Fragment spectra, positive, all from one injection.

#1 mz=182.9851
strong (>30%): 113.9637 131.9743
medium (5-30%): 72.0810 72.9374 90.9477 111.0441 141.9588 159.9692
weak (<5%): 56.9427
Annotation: Reads as inorganic or metal-containing ion. Retention 0.6 min.

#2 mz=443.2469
strong (>30%): 73.0286 [C3H5O2+] 89.0598 [C4H9O2+] 133.0860 [C6H13O3+]
medium (5-30%): 177.1115 [C8H17O4+] 346.0367
weak (<5%): 72.0341 72.9024 105.0594
Annotation: Ion C19H39O11+, likely [M+H]+ of C19H38O11; structure open. Retention 0.7 min.
Structure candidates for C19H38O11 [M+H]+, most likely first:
O=COCCOCCOCCOCCOCCOCCOCCOCCOCCO (in silico) 0.17
O=C(O)CCOCCOCCOCCOCCOCCOCCOCCOCCO 0.05
other 0.78

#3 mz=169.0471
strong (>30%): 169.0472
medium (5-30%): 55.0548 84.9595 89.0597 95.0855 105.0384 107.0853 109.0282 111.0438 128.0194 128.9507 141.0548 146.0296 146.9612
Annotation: Small ions: 89.0597 C4H9O2+, 55.0548 C4H7+. Retention 0.7 min.

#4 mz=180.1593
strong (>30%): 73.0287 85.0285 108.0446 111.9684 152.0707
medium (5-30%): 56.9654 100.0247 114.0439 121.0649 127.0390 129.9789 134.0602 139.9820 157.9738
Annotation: Reads as inorganic or metal-containing ion. This scan alone may not settle the call. Retention 0.7 min.

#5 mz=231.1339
strong (>30%): 56.0500 [C3H6N+] 144.0657 [C6H10NO3+ (loss of C4H9NO)] 161.0922 [C6H13N2O3+ (loss of C4H6O)] 171.1129 [C8H15N2O2+ (loss of C2H4O2)] 185.0121 203.0227 221.0336
medium (5-30%): 85.0287 [C4H5O2+] 101.0710 [C4H9N2O+] 115.0865 [C5H11N2O+] 143.0815 [C6H11N2O2+ (loss of C4H8O2)] 159.0333 165.0500 209.0405
Annotation: Tentative composition C10H19N2O4+. Class: Carboxylic acids and derivatives. Retention 0.7 min.
Structure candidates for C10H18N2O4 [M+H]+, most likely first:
CCCC(=O)NC(CCCC(N)=O)C(=O)O (in silico) 0.13
other 0.87

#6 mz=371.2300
strong (>30%): 89.0598 [C4H9O2+] 133.0861 [C6H13O3+] 203.0228
medium (5-30%): 73.0286 [C3H5O2+] 91.0579 177.1119 [C8H17O4+] 221.0321 327.2007 [C14H31O8+ (loss of C2H4O)] 331.0700
weak (<5%): 87.0444 [C4H7O2+] 185.0125
Annotation: [M+H]+ of C16H34O9; probably Octaethylene glycol, OCCOCCOCCOCCOCCOCCOCCOCCO or a near isomer. Retention 0.7 min.
Structure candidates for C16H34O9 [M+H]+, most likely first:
Octaethylene glycol, OCCOCCOCCOCCOCCOCCOCCOCCO 0.44
other 0.56

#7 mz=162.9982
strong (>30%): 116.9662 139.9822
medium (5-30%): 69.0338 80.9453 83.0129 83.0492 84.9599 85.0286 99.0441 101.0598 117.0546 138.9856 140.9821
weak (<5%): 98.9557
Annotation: Reads as inorganic or metal-containing ion. This scan alone may not settle the call. Retention 0.8 min.

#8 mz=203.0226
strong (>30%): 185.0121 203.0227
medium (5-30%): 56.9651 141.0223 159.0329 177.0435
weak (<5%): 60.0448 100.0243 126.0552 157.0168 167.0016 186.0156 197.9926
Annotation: Likely calcium adduct ion: CaC6H11O5+. Retention 0.8 min.

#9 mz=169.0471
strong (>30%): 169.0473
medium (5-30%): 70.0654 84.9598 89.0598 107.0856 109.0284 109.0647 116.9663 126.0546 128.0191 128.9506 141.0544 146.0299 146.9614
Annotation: Small ions: 89.0598 C4H9O2+. Retention 0.8 min.

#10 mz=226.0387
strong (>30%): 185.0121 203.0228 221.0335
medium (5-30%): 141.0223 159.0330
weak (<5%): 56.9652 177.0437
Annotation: Likely calcium adduct ion: CaC8H12NO4+. Retention 0.8 min.

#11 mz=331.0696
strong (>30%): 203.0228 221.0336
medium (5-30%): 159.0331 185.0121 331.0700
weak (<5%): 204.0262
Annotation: Losses from the precursor: C6H10O4 to 185.0121. Candidate ion formulas, none certain: C10H21O8P2+, score 0.50; C11H15N4O6S+, score 0.30. If right, neutral C10H20O8P2, [M+H]+. Under C10H21O8P2+: fragment formulas: 221.0336 C4H15O6P2+, 203.0228 C4H13O5P2+, 185.0121 C4H11O4P2+, 159.0331 C3H13O3P2+. Retention 0.9 min.

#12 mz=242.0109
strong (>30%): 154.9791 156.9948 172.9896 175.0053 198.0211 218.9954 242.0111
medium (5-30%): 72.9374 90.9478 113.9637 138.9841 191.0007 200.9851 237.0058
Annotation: Likely iron adduct ion: FeC8H12NO4+. Retention 0.9 min.

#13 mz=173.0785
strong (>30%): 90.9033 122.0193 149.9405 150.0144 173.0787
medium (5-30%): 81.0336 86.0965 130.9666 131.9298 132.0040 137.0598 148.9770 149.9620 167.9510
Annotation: Tentative composition C6H14NaO4+. This scan alone may not settle the call. Much of the strong signal is not assigned to this ion. Retention 0.9 min.

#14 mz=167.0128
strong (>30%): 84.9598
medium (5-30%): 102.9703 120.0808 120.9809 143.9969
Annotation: Reads as inorganic or metal-containing ion. Retention 0.9 min.

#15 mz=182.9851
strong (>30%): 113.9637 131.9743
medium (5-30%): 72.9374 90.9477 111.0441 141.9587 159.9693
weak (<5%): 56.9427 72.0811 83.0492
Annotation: Reads as inorganic or metal-containing ion. Retention 0.9 min.

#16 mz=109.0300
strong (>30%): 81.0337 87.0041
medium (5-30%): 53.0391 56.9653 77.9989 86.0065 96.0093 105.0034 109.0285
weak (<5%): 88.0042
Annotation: Ion C6H5O2+, likely [M+H]+ of C6H4O2; structure open. Much of the strong signal is not assigned to this ion. Retention 0.9 min.

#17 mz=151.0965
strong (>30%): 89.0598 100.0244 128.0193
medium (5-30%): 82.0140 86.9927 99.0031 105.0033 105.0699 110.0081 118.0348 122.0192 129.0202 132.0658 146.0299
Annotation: Ion C6H15O4+, likely [M+H]+ of C6H14O4; structure open. Much of the strong signal is not assigned to this ion. Retention 0.9 min.

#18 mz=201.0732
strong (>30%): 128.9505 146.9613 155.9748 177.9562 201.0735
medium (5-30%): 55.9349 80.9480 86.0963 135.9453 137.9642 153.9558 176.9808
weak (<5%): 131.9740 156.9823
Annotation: Reads as inorganic or metal-containing ion. Retention 0.9 min.

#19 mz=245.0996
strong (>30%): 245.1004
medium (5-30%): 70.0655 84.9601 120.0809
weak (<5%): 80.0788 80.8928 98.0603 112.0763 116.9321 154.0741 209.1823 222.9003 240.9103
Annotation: Small ions: 120.0809 C8H10N+, 112.0763 C6H10NO+, 98.0603 C5H8NO+, 70.0655 C4H8N+. Retention 0.9 min.

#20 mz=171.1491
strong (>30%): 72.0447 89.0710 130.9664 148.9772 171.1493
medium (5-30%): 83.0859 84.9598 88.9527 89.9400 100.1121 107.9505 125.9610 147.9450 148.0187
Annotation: Tentative composition C9H19N2O+. Much of the strong signal is not assigned to this ion. Retention 0.9 min.

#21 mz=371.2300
strong (>30%): 89.0597 [C4H9O2+] 133.0860 [C6H13O3+]
medium (5-30%): 73.0287 [C3H5O2+] 87.0441 [C4H7O2+] 177.1122 [C8H17O4+] 327.2001 [C14H31O8+ (loss of C2H4O)]
weak (<5%): 91.0576 247.1190
Annotation: [M+H]+ of C16H34O9; probably Octaethylene glycol, OCCOCCOCCOCCOCCOCCOCCOCCO or a near isomer. Retention 0.9 min.
Structure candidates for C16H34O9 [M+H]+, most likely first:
Octaethylene glycol, OCCOCCOCCOCCOCCOCCOCCOCCO 0.46
other 0.54

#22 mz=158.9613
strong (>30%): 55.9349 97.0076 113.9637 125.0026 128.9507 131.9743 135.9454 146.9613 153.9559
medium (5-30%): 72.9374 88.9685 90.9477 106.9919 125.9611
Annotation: Reads as inorganic or metal-containing ion. Retention 0.9 min.

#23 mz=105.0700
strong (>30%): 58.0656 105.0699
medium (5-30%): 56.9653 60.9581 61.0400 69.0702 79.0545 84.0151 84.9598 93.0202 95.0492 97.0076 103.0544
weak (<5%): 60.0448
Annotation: The ion is C8H9+. Possibly formed in the source. Retention 1.0 min.

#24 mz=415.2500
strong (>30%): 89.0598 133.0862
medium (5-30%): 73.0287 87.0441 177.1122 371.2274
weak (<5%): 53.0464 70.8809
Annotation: Small ions: 133.0862 C6H13O3+, 89.0598 C4H9O2+, 87.0441 C4H7O2+, 73.0287 C3H5O2+. Candidate ion formulas, none certain: C22H39O5S+, score 0.14. Retention 1.0 min.

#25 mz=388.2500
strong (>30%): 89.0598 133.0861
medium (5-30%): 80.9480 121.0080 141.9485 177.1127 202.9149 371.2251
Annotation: Small ions: 133.0861 C6H13O3+, 89.0598 C4H9O2+. Candidate ion formulas, none certain: C20H38NO4S+, score 0.41. Retention 1.0 min.

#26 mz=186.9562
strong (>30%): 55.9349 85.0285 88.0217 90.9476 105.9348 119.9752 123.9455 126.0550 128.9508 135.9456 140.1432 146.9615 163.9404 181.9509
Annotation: Reads as inorganic or metal-containing ion. Retention 1.0 min.

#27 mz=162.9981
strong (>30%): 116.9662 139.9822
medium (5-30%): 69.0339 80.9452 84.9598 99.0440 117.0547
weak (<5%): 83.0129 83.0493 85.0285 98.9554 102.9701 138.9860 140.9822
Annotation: Reads as inorganic or metal-containing ion. This scan alone may not settle the call. Retention 1.0 min.

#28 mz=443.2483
strong (>30%): 73.0287 [C3H5O2+] 89.0598 [C4H9O2+] 133.0858 [C6H13O3+]
medium (5-30%): 218.0882 337.2043
Annotation: Ion C19H39O11+, likely [M+H]+ of C19H38O11; structure open. Retention 1.0 min.
Structure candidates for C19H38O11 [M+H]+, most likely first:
O=COCCOCCOCCOCCOCCOCCOCCOCCOCCO (in silico) 0.17
O=C(O)CCOCCOCCOCCOCCOCCOCCOCCOCCO 0.05
other 0.78

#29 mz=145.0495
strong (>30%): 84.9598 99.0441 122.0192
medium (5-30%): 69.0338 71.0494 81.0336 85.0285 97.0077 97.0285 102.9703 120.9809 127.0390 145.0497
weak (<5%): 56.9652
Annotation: Tentative composition C6H9O4+. Much of the strong signal is not assigned to this ion. Retention 1.0 min.

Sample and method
Source given for the study: environmental samples
MS platform: Q Exactive
Preparation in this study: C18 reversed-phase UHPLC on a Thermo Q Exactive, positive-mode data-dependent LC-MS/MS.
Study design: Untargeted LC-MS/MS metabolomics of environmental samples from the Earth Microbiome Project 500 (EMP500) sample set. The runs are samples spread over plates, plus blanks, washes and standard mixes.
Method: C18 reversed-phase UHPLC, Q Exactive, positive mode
Project: EMP 500 Metabolomics
